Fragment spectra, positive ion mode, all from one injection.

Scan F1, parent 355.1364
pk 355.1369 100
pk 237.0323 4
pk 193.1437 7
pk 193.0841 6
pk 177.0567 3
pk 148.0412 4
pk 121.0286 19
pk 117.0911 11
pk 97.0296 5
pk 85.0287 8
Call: Reads as calcium adduct ion (CaC15H27N2O3S+). Confidence 0.52. Elutes at 1.7 min.

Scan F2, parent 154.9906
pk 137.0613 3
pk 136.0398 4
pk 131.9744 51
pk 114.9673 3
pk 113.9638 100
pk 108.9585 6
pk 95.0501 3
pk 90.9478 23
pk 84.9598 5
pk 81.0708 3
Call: Likely inorganic or metal-containing ion. Confidence 0.80. Elutes at 1.5 min.

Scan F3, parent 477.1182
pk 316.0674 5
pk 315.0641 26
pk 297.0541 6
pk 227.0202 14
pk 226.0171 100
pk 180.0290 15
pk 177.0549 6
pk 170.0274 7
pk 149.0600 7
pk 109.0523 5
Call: Likely formula C18H24N2O11S ([M+H]+, ion C18H25N2O11S+). Confidence 0.73. Elutes at 1.5 min.
Peak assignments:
149.0600 C9H9O2+
170.0274 C7H8NO2S+
177.0549 C10H9O3+
180.0290 C8H6NO4+
226.0171 C9H8NO4S+
297.0541 C12H13N2O5S+
315.0641 C12H15N2O6S+

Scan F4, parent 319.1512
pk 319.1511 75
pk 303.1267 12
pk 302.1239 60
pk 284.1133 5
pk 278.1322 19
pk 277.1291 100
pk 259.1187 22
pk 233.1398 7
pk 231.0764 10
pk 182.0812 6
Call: Best ion formula, uncertain: C14H19N6O3+. Confidence 0.77. Elutes at 1.7 min.
Peak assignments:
182.0812 C9H12NO3+
231.0764 C12H11N2O3+ loss of C2H8N4
233.1398 C12H17N4O+ loss of C2H2N2O2
259.1187 C13H15N4O2+ loss of CH4N2O
277.1291 C13H17N4O3+ loss of CH2N2
284.1133 C14H14N5O2+ loss of H2O + NH3
302.1239 C14H16N5O3+ loss of NH3
319.1511 C14H19N6O3+ (precursor)

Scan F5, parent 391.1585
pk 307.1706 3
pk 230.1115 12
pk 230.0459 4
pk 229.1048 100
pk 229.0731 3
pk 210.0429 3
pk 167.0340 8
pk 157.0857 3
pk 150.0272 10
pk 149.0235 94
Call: Best ion formula, uncertain: C15H28NaO10+. Confidence 0.57. Elutes at 1.5 min.
Peak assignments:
149.0235 C8H5O3+
167.0340 C8H7O4+
229.1048 C9H18NaO5+

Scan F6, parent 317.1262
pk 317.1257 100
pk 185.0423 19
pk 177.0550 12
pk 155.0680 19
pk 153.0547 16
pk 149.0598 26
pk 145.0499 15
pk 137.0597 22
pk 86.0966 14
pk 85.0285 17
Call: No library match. No confident formula. Fragments with one fitting formula: 153.0547 C8H9O3+, 86.0966 C5H12N+, 85.0285 C4H5O2+. Elutes at 1.5 min.

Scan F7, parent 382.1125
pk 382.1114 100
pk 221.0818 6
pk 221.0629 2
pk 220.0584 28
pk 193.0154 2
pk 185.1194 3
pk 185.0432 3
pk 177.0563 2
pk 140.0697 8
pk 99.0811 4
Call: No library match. No confident formula. Neutral losses: C6H10O5 to 220.0584. Fragments with one fitting formula: 99.0811 C6H11O+. Elutes at 1.5 min.

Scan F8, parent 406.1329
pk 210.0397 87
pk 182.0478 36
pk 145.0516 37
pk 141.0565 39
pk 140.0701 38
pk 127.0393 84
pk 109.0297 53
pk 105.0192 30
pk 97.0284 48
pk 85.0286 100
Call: Best ion formula, uncertain: C16H24NO11+. This scan alone may not settle the call. Confidence 0.80. Elutes at 1.4 min.
Peak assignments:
85.0286 C4H5O2+
97.0284 C5H5O2+
105.0192 C3H5O4+
127.0393 C6H7O3+
210.0397 C9H8NO5+

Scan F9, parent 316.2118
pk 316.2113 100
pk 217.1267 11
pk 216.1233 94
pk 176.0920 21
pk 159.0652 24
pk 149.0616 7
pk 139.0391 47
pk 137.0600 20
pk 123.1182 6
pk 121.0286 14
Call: Best ion formula, uncertain: C16H30NO5+. Confidence 0.71. Elutes at 1.4 min.
Peak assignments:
121.0286 C7H5O2+
137.0600 C8H9O2+
139.0391 C7H7O3+
159.0652 C7H11O4+
176.0920 C7H14NO4+
216.1233 C10H18NO4+
316.2113 C16H30NO5+ (precursor)
Candidates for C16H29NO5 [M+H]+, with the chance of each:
COC(=O)CCC(=O)OCCN1C(C)(C)CC(O)CC1(C)C 0.42
none of these 0.58

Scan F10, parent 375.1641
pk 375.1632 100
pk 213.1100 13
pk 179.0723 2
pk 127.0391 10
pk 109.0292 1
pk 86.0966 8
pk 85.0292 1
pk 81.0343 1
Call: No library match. No confident formula. Neutral losses: C6H10O5 to 213.1100. Fragments with one fitting formula: 127.0391 C6H7O3+, 109.0292 C6H5O2+, 86.0966 C5H12N+, 85.0292 C4H5O2+, 81.0343 C5H5O+. Elutes at 1.5 min.

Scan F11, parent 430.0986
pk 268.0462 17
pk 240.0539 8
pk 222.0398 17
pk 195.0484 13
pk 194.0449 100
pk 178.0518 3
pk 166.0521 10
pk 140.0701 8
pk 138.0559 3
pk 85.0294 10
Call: Likely formula C17H19NO12 ([M+H]+, ion C17H20NO12+). Confidence 0.84. Elutes at 1.5 min.
Peak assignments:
85.0294 C4H5O2+
140.0701 C7H10NO2+
194.0449 C9H8NO4+
222.0398 C10H8NO5+
268.0462 C11H10NO7+

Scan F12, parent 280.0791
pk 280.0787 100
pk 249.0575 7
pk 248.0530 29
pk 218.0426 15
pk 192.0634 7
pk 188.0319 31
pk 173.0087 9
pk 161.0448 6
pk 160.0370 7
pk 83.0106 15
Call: Best ion formula, uncertain: C11H15NNaO6+. This scan alone may not settle the call. Confidence 0.76. Elutes at 1.6 min.
Peak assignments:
83.0106 C2H4NaO2+
160.0370 C7H7NNaO2+
161.0448 C6H9O5+
173.0087 C6H5O6+
188.0319 C8H7NNaO3+ loss of C3H8O3
192.0634 C8H11NNaO3+ loss of C3H4O3
218.0426 C9H9NNaO4+ loss of C2H6O2
248.0530 C10H11NNaO5+ loss of CH4O
280.0787 C11H15NNaO6+ (precursor)

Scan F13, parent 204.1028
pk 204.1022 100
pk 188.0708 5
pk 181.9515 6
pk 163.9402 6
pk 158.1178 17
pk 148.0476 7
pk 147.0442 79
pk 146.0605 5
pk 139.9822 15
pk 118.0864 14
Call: Best ion formula, uncertain: C12H14NO2+. This scan alone may not settle the call. Confidence 0.80. Elutes at 1.5 min.
Peak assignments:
146.0605 C9H8NO+ loss of C3H6O
147.0442 C9H7O2+ loss of C3H7N
188.0708 C11H10NO2+ loss of CH4
204.1022 C12H14NO2+ (precursor)

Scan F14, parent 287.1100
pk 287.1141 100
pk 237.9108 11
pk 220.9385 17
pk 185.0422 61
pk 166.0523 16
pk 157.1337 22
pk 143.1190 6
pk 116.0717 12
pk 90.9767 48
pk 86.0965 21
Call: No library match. No confident formula. Fragments with one fitting formula: 86.0965 C5H12N+. Elutes at 1.6 min.

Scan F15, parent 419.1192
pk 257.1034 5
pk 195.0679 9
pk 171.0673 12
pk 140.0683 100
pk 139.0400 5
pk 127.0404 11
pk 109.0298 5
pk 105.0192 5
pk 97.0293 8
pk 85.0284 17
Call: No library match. No confident formula. Fragments with one fitting formula: 97.0293 C5H5O2+, 85.0284 C4H5O2+. Elutes at 1.5 min.

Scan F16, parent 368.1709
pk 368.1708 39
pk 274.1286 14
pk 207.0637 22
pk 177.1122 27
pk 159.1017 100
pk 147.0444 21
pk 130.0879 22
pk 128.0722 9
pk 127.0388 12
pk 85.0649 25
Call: Best ion formula, uncertain: C18H26NO7+. This scan alone may not settle the call. Confidence 0.69. Elutes at 1.7 min.
Peak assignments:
85.0649 C5H9O+
127.0388 C6H7O3+
147.0444 C9H7O2+
159.1017 C8H15O3+
177.1122 C8H17O4+
274.1286 C12H20NO6+ loss of C6H6O
368.1708 C18H26NO7+ (precursor)

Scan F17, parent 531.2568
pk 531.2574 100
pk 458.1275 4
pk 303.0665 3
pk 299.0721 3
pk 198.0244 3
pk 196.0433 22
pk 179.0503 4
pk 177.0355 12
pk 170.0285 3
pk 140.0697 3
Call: Composition C28H36N4NaO5+; not identified further. Another ion of the same compound would help confirm this. Elutes at 1.6 min.

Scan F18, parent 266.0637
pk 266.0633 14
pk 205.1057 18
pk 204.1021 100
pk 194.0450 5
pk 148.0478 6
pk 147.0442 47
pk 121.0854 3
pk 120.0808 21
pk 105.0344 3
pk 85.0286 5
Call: Best ion formula, uncertain: C10H13NNaO6+. Another ion of the same compound would help confirm this. Much of the strong signal is not assigned to this ion. Elutes at 1.5 min.

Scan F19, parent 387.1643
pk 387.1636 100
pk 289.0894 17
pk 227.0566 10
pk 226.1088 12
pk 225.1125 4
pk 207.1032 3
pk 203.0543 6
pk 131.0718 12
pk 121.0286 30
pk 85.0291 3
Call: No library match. No confident formula. Neutral losses: C6H10O5 to 225.1125. Fragments with one fitting formula: 85.0291 C4H5O2+. Elutes at 1.5 min.

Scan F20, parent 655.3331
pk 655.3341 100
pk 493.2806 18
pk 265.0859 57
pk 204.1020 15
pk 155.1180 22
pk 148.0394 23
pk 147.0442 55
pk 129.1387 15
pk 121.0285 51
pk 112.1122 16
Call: Likely formula C34H46N4O9 ([M+H]+, ion C34H47N4O9+). This scan alone may not settle the call. Confidence 0.72. Elutes at 1.7 min.
Peak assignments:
112.1122 C7H14N+
121.0285 C7H5O2+
129.1387 C7H17N2+
147.0442 C9H7O2+
148.0394 C8H6NO2+
155.1180 C8H15N2O+
204.1020 C12H14NO2+
265.0859 C17H13O3+
493.2806 C28H37N4O4+
655.3341 C34H47N4O9+ (precursor)

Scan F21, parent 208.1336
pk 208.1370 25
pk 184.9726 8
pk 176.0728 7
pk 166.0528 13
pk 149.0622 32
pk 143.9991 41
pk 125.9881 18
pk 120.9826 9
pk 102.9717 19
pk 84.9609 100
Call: Best ion formula, uncertain: C12H18NO2+. Much of the strong signal is not assigned to this ion. Elutes at 1.6 min.

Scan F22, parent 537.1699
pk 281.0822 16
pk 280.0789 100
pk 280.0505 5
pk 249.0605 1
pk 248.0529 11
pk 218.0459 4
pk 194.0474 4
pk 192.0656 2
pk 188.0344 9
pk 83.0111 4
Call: Best ion formula, uncertain: C22H30N2NaO12+. Confidence 0.83. Elutes at 1.6 min.
Peak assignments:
83.0111 C2H4NaO2+
188.0344 C10H6NO3+
218.0459 C11H8NO4+
248.0529 C10H11NNaO5+
280.0505 C5H14NO12+
280.0789 C11H15NNaO6+

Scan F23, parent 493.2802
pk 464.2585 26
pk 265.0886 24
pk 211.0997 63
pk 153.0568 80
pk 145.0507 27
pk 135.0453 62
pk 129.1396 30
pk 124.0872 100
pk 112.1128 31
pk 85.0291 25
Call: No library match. No confident formula. Fragments with one fitting formula: 112.1128 C7H14N+, 85.0291 C4H5O2+. Elutes at 1.5 min.

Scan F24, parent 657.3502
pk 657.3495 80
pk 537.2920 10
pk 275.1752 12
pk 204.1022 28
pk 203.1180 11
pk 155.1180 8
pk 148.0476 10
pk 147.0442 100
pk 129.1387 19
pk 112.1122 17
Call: Best ion formula, uncertain: C34H49N4O9+. Confidence 0.74. Elutes at 1.7 min.
Peak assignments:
112.1122 C7H14N+
129.1387 C7H17N2+
147.0442 C9H7O2+
155.1180 C8H15N2O+
203.1180 C12H15N2O+
204.1022 C12H14NO2+
275.1752 C16H23N2O2+
537.2920 C26H41N4O8+
657.3495 C34H49N4O9+ (precursor)
Candidates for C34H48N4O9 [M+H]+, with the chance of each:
O=C1CC(c2ccc(O)cc2)NCCCNCCCCN(C(=O)C=Cc2ccc(OC3OC(CO)C(O)C(O)C3O)cc2)CCCN1 (in silico) 0.11
O=C1CC(c2ccc(OC3OC(CO)C(O)C(O)C3O)cc2)NCCCNCCCCN(C(=O)C=Cc2ccc(O)cc2)CCCN1 (in silico) 0.03
none of these 0.86

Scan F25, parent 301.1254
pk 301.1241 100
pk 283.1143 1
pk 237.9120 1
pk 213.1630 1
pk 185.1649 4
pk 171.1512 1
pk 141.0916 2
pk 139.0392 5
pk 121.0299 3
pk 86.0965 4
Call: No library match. No confident formula. Neutral losses: H2O to 283.1143. Fragments with one fitting formula: 141.0916 C8H13O2+, 86.0965 C5H12N+. Elutes at 1.4 min.

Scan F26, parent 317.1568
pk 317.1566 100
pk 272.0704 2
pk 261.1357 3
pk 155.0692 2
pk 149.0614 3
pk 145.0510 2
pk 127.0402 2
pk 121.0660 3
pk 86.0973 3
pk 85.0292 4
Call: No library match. No confident formula. Fragments with one fitting formula: 86.0973 C5H12N+, 85.0292 C4H5O2+. Elutes at 1.6 min.

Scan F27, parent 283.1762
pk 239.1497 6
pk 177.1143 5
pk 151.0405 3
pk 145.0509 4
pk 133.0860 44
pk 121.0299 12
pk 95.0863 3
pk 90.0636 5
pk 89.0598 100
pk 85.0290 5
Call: Likely Hexaethylene glycol, OCCOCCOCCOCCOCCOCCO (C12H26O7, [M+H]+). Confidence 0.80. Elutes at 1.5 min.
Peak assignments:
85.0290 C4H5O2+
89.0598 C4H9O2+
133.0860 C6H13O3+
239.1497 C10H23O6+ loss of C2H4O
Candidates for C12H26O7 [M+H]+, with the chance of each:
Hexaethylene glycol, OCCOCCOCCOCCOCCOCCO 0.80
none of these 0.20

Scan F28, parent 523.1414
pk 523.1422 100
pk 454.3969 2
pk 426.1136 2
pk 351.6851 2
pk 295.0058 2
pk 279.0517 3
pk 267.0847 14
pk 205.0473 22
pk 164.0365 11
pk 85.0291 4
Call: Best ion formula, uncertain: C22H28NaO13+. This scan alone may not settle the call. Confidence 0.81. Elutes at 1.7 min.
Peak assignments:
85.0291 C4H5O2+
205.0473 C9H10NaO4+
267.0847 C11H16NaO6+
295.0058 C10H8NaO9+
426.1136 C17H23NaO11+•
523.1422 C22H28NaO13+ (precursor)

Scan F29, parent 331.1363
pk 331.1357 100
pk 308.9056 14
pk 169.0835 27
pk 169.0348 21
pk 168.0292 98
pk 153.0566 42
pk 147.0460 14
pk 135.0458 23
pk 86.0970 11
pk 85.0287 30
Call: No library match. No confident formula. Neutral losses: C6H10O5 to 169.0835. Fragments with one fitting formula: 86.0970 C5H12N+, 85.0287 C4H5O2+. Elutes at 1.6 min.

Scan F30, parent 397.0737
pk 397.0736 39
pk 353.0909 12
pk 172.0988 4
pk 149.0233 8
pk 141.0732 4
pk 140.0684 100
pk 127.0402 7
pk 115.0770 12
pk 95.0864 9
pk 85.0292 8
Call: Composition C15H18NaO11+; not identified further. This scan alone may not settle the call. Much of the strong signal is not assigned to this ion. Elutes at 1.6 min.

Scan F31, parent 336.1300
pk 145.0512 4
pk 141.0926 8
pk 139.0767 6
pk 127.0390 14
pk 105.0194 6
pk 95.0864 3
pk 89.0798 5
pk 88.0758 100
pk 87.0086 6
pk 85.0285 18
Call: Best ion formula, uncertain: C13H22NO9+. Confidence 0.68. Elutes at 1.6 min.
Peak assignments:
85.0285 C4H5O2+
87.0086 C3H3O3+
88.0758 C4H10NO+
127.0390 C6H7O3+

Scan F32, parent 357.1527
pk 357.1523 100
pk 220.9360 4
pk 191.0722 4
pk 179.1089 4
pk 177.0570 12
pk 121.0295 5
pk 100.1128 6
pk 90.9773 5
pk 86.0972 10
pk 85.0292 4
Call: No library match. No confident formula. Fragments with one fitting formula: 100.1128 C6H14N+, 86.0972 C5H12N+, 85.0292 C4H5O2+. Elutes at 1.6 min.

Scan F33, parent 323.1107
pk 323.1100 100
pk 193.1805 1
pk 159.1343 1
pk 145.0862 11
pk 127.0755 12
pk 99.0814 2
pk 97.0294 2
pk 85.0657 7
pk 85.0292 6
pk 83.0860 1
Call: Best ion formula, uncertain: C14H20NaO7+. Another ion of the same compound would help confirm this. Confidence 0.67. Elutes at 1.5 min.
Peak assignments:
83.0860 C6H11+
85.0292 C4H5O2+
85.0657 C5H9O+
97.0294 C5H5O2+
99.0814 C6H11O+
127.0755 C7H11O2+
145.0862 C7H13O3+
323.1100 C14H20NaO7+ (precursor)

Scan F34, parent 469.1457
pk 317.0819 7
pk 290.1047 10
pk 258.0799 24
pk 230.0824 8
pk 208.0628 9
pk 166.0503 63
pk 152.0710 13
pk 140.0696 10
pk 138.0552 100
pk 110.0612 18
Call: Likely metal adduct ion. Confidence 0.52. Elutes at 1.4 min.

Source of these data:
Sample origin: Zea mays
Instrument: Q-Exactive
Preparation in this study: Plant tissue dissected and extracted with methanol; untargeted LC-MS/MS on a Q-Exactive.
Treatment: untreated control
Material: corn plant tissue
Extract: methanol
Study: Corn-Bacillus Interaction V
MassIVE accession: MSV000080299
